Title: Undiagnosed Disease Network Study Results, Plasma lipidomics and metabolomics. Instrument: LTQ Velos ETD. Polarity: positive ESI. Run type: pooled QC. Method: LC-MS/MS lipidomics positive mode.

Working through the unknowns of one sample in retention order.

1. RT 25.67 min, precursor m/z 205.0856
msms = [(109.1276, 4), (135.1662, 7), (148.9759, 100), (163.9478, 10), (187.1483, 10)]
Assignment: Best ion formula, uncertain: C12H13O3+. A better scan would help confirm this. Some main peaks are unassigned, so the spectrum may be mixed.

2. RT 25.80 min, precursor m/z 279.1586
msms = [(149.0234, 100, "C8H5O3+ loss of C8H18O"), (262.1793, 5)]
Assignment: Likely formula C16H22O4 ([M+H]+, ion C16H23O4+). Class: Benzene and substituted derivatives. A better scan would help confirm this.
Candidates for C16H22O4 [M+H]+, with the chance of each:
- Diisobutyl phthalate, CC(C)COC(=O)c1ccccc1C(=O)OCC(C)C 0.27
- Dibutyl phthalate, CCCCOC(=O)c1ccccc1C(=O)OCCCC 0.07
- Octyl hydrogen phthalate, CCCCCCCCOC(=O)c1ccccc1C(=O)O 0.05
- not listed 0.61

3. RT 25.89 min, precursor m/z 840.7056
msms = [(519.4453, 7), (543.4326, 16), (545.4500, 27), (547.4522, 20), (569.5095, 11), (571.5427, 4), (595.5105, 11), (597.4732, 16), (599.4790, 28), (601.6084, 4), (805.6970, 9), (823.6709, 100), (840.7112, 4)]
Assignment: Best ion formula, uncertain: C53H94NO6+.

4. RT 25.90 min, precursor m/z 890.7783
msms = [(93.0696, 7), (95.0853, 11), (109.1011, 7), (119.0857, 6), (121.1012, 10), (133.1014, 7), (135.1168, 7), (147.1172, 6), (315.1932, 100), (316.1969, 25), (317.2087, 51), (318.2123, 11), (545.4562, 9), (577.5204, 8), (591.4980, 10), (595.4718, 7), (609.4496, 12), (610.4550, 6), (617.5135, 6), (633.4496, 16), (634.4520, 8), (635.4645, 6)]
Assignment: Best ion formula, uncertain: C55H104NO7+. A better scan would help confirm this.

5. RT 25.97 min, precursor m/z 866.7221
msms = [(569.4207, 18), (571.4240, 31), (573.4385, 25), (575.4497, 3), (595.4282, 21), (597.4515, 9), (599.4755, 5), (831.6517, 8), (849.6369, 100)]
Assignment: Composition C55H96NO6+; not identified further. A better scan would help confirm this. Some main peaks are unassigned, so the spectrum may be mixed.

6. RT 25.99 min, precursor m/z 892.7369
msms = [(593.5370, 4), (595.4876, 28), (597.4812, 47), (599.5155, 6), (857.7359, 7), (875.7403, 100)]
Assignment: Best ion formula, uncertain: C57H98NO6+.

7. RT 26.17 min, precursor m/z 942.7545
msms = [(91.0540, 32, "C7H7+"), (93.0696, 23, "C7H9+"), (95.0853, 26, "C7H11+"), (105.0698, 24, "C8H9+"), (107.0855, 17, "C8H11+"), (117.0699, 20, "C9H9+"), (119.0856, 29, "C9H11+"), (121.1012, 20, "C9H13+"), (131.0856, 30, "C10H11+"), (133.1014, 23, "C10H13+"), (135.1170, 14, "C10H15+"), (145.1013, 18, "C11H13+"), (201.1641, 15, "C15H21+"), (203.1797, 19, "C15H23+"), (317.2088, 100), (318.2126, 15), (337.2739, 32, "C21H37O3+"), (597.4882, 14, "C39H65O4+"), (621.4877, 20, "C41H65O4+"), (623.5044, 15, "C41H67O4+"), (637.4796, 18), (647.5020, 18, "C43H67O4+")]
Assignment: Composition C61H100NO6+; not identified further. Class: Glycerolipids.

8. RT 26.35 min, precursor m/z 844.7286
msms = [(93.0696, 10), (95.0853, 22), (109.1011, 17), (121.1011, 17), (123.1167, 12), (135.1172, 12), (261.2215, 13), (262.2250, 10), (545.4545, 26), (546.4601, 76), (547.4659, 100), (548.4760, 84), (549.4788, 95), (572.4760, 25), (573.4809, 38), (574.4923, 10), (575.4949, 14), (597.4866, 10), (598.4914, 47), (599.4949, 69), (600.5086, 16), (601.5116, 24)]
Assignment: Composition C53H96NO6+; not identified further. What was isolated is the M+2 isotope of that ion.

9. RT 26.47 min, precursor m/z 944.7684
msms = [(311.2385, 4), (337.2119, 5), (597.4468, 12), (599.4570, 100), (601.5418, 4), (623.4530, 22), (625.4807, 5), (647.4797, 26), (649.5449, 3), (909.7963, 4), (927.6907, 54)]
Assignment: Best ion formula, uncertain: C61H102NO6+.

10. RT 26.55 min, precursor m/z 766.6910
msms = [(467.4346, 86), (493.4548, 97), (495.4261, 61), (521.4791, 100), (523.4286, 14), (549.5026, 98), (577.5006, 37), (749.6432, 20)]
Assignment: Best ion formula, uncertain: C47H92NO6+. Some main peaks are unassigned, so the spectrum may be mixed.

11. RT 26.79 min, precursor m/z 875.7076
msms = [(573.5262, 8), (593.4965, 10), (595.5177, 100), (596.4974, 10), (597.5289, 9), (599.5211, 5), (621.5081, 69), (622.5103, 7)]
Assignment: Composition C55H96NaO6+; not identified further. A better scan would help confirm this.

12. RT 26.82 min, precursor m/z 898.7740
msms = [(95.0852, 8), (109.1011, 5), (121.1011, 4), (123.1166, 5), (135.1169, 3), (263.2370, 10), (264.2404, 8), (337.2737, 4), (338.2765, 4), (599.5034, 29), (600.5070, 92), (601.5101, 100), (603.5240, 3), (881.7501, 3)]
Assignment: Composition C57H102NO6+; not identified further. What was isolated is the M+2 isotope of that ion.

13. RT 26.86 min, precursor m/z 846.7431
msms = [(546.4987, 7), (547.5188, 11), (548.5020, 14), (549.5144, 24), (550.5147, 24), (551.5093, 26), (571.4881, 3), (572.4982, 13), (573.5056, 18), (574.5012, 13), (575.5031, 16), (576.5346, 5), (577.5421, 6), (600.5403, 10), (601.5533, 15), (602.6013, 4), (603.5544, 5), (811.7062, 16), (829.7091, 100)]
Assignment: Best ion formula, uncertain: C53H98NO6+. What was isolated is the M+2 isotope of that ion.

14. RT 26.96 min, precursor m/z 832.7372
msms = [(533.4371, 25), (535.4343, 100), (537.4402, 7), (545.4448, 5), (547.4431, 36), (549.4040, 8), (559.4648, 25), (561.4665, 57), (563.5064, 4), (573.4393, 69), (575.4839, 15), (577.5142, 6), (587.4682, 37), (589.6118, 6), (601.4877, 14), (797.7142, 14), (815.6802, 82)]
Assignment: Best ion formula, uncertain: C52H98NO6+.

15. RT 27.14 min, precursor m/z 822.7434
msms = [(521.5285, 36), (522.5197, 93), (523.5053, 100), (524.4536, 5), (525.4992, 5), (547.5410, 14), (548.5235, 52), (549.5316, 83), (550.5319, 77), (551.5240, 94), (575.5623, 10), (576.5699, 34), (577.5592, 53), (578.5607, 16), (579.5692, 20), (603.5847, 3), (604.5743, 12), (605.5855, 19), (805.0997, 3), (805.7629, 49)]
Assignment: Best ion formula, uncertain: C51H98NO6+. What was isolated is the M+2 isotope of that ion.
